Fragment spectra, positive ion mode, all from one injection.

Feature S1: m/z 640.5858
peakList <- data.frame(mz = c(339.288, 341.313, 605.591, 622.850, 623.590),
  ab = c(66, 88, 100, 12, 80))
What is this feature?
Tentative composition C39H78NO5+. Some main peaks are unassigned, so the spectrum may be mixed. RT 24.1 min.

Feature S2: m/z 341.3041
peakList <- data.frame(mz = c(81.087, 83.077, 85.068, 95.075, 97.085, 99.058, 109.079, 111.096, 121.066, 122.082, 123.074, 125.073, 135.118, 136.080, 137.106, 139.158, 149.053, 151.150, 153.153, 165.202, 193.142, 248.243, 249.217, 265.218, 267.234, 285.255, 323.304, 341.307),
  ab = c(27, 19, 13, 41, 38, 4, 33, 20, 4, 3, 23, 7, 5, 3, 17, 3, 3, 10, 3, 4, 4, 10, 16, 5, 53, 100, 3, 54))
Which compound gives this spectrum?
Tentative composition C21H41O3+. This scan alone may not settle the call. RT 24.1 min.

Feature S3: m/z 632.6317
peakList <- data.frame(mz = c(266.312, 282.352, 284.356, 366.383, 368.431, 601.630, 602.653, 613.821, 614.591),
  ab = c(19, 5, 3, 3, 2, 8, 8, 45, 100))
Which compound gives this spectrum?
The ion is C42H82NO2+. This scan alone may not settle the call. Some main peaks are unassigned, so the spectrum may be mixed. RT 24.2 min.

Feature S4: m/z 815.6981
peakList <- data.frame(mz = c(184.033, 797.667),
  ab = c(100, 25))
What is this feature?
Tentative composition C47H96N2O6P+. Some main peaks are unassigned, so the spectrum may be mixed. RT 24.3 min.

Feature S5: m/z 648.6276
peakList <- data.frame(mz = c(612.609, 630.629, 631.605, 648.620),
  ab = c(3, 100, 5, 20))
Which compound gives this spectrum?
Tentative composition C42H82NO3+. This scan alone may not settle the call. Some main peaks are unassigned, so the spectrum may be mixed. RT 24.3 min.

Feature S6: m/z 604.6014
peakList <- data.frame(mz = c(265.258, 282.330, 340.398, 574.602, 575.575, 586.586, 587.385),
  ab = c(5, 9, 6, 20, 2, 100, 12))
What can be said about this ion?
Tentative composition C40H78NO2+. RT 24.3 min.

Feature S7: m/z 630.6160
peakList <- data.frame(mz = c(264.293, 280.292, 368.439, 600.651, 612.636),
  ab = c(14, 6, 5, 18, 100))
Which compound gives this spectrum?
The ion is C42H80NO2+. This scan alone may not settle the call. Some main peaks are unassigned, so the spectrum may be mixed. RT 24.4 min.

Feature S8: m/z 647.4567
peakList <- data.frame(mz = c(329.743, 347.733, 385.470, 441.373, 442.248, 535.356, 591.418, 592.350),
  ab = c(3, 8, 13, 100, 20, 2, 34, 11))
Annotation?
The ion is C42H64O3P+. This scan alone may not settle the call. RT 24.4 min.

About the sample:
Organism or sample type: Homo sapiens
Run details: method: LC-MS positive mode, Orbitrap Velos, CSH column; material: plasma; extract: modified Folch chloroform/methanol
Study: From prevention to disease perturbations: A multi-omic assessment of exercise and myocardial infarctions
